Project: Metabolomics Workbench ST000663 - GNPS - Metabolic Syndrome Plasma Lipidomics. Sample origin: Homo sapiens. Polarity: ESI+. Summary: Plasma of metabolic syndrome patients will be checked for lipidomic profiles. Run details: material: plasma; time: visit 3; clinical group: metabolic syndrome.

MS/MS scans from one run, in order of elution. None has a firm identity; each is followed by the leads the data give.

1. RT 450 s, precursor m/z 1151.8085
1134.786 <100> C60H112NO18+ (NH3 lost)
1116.773 <57> C60H110NO17+ (H2O + NH3 lost)
630.614 <36>
954.720 <16> C54H100NO12+ (C6H15NO6 lost)
648.626 <10> C42H82NO3+
972.720 <7>
1151.803 <5> precursor
821.650 <4>
612.611 <4>
810.690 <4>
264.271 <3>
792.675 <3>
761.580 <3>
773.639 <2>
-> Tentatively iGb3Cer d18:1/24:1, CCCCCCCCC=CCCCCCCCCCCCCCC(=O)NC(COC1OC(CO)C(OC2OC(CO)C(O)C(OC3OC(CO)C(O)C(O)C3O)C2O)C(O)C1O)C(O)C=CCCCCCCCCCCCCC or a related isomer (C60H111NO18, [M+NH4]+). Class: Sphingolipids.
Ranked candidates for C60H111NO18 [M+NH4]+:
0.11 CCCCCCCCC=CCCCCCCCCCCCCCC(=O)NC(COC1OC(CO)C(OC2OC(CO)C(OC3OC(CO)C(O)C(O)C3O)C(O)C2O)C(O)C1O)C(O)C=CCCCCCCCCCCCCC
0.05 iGb3Cer d18:1/24:1, CCCCCCCCC=CCCCCCCCCCCCCCC(=O)NC(COC1OC(CO)C(OC2OC(CO)C(O)C(OC3OC(CO)C(O)C(O)C3O)C2O)C(O)C1O)C(O)C=CCCCCCCCCCCCCC
0.05 CCCCCCCCCC=CC(O)C(COC1OC(CO)C(OC2OC(CO)C(OC3OC(CO)C(O)C(O)C3O)C(O)C2O)C(O)C1O)NC(=O)CCCCCCCCCCCCCCCC=CCCCCCCCCCC
0.05 CCCCCCCC=CC(O)C(COC1OC(CO)C(OC2OC(CO)C(OC3OC(CO)C(O)C(O)C3O)C(O)C2O)C(O)C1O)NC(=O)CCCCCCCCCCCCCCCCCC=CCCCCCCCCCC
0.04 CCCCCC=CC(O)C(COC1OC(CO)C(OC2OC(CO)C(OC3OC(CO)C(O)C(O)C3O)C(O)C2O)C(O)C1O)NC(=O)CCCCCCCCCCCCCCCCCCCC=CCCCCCCCCCC
0.70 other

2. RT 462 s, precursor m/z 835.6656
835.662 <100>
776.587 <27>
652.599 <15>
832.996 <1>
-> Composition C47H93N2NaO6P+; not identified further. This scan alone may not settle the call.

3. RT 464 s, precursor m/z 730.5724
730.573 <100> precursor
339.289 <57> C21H39O3+
392.294 <30>
589.559 <12> C39H73O3+ (C2H8NO4P lost)
462.299 <8> C23H45NO6P+
307.301 <4> C21H39O+
265.247 <3>
466.335 <2>
294.315 <2>
712.549 <2>
367.323 <2>
-> Tentatively the lipid PE O-36:2 (C41H80NO7P, [M+H]+).

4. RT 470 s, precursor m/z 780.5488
361.272 <100> C23H37O3+
420.324 <71>
639.566 <49>
335.330 <7> C23H43O+
494.358 <4>
484.274 <4>
184.073 <4>
119.085 <3>
597.479 <3>
322.344 <3>
133.102 <2>
203.177 <2>
-> Best ion formula, uncertain: C44H79NO8P+. Class: Glycerophospholipids.
Ranked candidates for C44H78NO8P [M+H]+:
0.10 CCCCCC=CCC=CCC=CCC=CCCCC(=O)OC(COC=CCCCCCCCCC(C)C)COP(=O)(O)OCCNC(=O)CCCCC
0.90 other

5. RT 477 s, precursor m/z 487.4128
427.358 <100> C29H47O2+ (C3H8O lost)
487.416 <76> precursor
203.108 <57> C13H15O2+
165.091 <53> C10H13O2+
231.141 <28>
179.073 <28>
426.824 <27>
399.332 <19>
191.108 <17> C12H15O2+
445.357 <16>
399.366 <11>
217.124 <11> C14H17O2+
263.171 <9>
245.155 <9> C16H21O2+
427.319 <8>
81.068 <7>
233.147 <6>
177.106 <5>
189.092 <4> C12H13O2+
339.040 <3>
151.071 <2>
-> Best ion formula, uncertain: C32H55O3+. This scan alone may not settle the call.
Ranked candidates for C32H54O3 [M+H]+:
0.15 C=CCOCc1c(O)c(C)c(C)c2c1CCC(C)(CCCC(C)CCCC(C)CCCC(C)C)O2
0.14 Cc1c(C)c2c(c(C)c1OCC1CO1)CCC(C)(CCCC(C)CCCC(C)CCCC(C)C)O2
0.06 Cc1c(C)c2c(c(C)c1O)CC(CC1CO1)C(C)(CCCC(C)CCCC(C)CCCC(C)C)O2
0.05 Cc1c(C)c2c(c(C)c1O)CC(OC1CC1)C(C)(CCCC(C)CCCC(C)CCCC(C)C)O2
0.60 other

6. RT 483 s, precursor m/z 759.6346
618.615 <100> C41H80NO2+ (C2H8NO4P lost)
184.073 <75> C5H15NO4P+
600.605 <32> C41H78NO+ (C2H10NO5P lost)
185.076 <11>
741.610 <7>
264.268 <6> C18H34N+
698.580 <6>
741.637 <5>
757.136 <3>
392.390 <3>
699.512 <3>
-> Best ion formula, uncertain: C43H88N2O6P+.

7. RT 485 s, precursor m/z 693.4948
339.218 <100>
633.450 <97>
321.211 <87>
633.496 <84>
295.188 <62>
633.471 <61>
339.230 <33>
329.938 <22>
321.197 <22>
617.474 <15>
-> Ranked ion formulas (unconfirmed): C39H70N2O6P+ (score 0.10, explains 94%). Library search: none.

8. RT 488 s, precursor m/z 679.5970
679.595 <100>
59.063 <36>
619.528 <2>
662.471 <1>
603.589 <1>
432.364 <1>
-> Best ion formula, uncertain: C41H79N2O5+. This ion alone may not settle the call.

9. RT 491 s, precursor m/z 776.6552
776.649 <100> precursor
184.073 <21> C5H15NO4P+
429.093 <6>
355.075 <6>
371.096 <4>
281.058 <2>
341.015 <2>
503.123 <1>
299.065 <1>
267.004 <1>
73.052 <1>
297.078 <1>
759.600 <1>
479.385 <1>
223.065 <1>
386.184 <1>
281.045 <1>
185.067 <1>
-> Tentatively the lipid PC O-36:0 (C44H90NO7P, [M+H]+). This scan alone may not settle the call.

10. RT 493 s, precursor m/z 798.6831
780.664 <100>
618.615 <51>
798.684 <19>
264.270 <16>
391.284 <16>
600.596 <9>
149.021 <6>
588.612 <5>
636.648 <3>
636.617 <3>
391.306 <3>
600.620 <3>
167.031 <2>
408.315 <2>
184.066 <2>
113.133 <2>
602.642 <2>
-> Composition C47H92NO8+; not identified further.

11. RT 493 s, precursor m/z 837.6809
837.678 <100> precursor
778.605 <26> C44H86NNaO6P+ (C3H9N lost)
654.614 <12>
-> Lipid SM 42:1;O2 (C47H95N2O6P, [M+Na]+); chains and positions are not fixed.

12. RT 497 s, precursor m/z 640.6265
640.621 <100> precursor
622.612 <47> C40H80NO3+ (H2O lost)
605.539 <14>
282.280 <5> C18H36NO+
300.291 <5> C18H38NO2+
604.597 <5>
264.266 <5>
269.250 <3>
623.298 <2>
318.298 <2> C18H40NO3+
413.264 <2>
272.259 <2>
341.298 <2>
604.627 <2>
340.354 <1>
236.238 <1>
250.174 <1>
-> Tentatively the lipid Cer 40:0;O3 (C40H81NO4, [M+H]+).

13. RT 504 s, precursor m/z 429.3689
429.373 <100> precursor
165.090 <42> C10H13O2+
107.085 <16> C8H11+
163.111 <4> C11H15O+
-> Best ion formula, uncertain: C29H49O2+. This scan alone may not settle the call.

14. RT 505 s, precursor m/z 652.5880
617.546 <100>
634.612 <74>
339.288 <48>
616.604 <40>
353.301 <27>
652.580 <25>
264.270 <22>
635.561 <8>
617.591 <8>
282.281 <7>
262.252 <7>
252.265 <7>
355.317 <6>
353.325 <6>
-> Composition C40H78NO5+; not identified further.

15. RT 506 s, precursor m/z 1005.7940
988.772 <100> C59H107NO8P+ (NH3 lost)
282.278 <67> C18H36NO+
609.518 <37>
904.711 <25> C54H99NO7P+ (C5H11NO lost)
391.284 <20> C24H39O4+
308.294 <12> C20H38NO+
280.263 <11> C18H34NO+
988.689 <10>
583.505 <10>
392.286 <7>
770.520 <7>
310.310 <7> C20H40NO+
552.344 <6>
945.637 <6>
219.176 <5> C15H23O+
581.486 <5>
988.639 <4>
876.524 <4>
341.306 <3>
932.599 <3>
748.523 <3>
503.367 <3>
748.536 <3>
970.728 <2>
619.497 <2>
611.535 <2>
580.540 <2>
876.583 <2>
280.171 <2>
279.158 <2>
722.507 <2>
149.019 <2>
-> Best ion formula, uncertain: C59H110N2O8P+.

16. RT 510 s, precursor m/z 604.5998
604.599 <100> precursor
264.269 <42> C18H34N+
586.585 <11>
282.283 <6>
236.236 <6>
250.247 <3>
252.269 <3> C17H34N+
250.262 <2>
586.609 <2>
574.603 <2>
340.348 <1>
-> Composition C40H78NO2+; not identified further. Class: Sphingolipids. This scan alone may not settle the call.
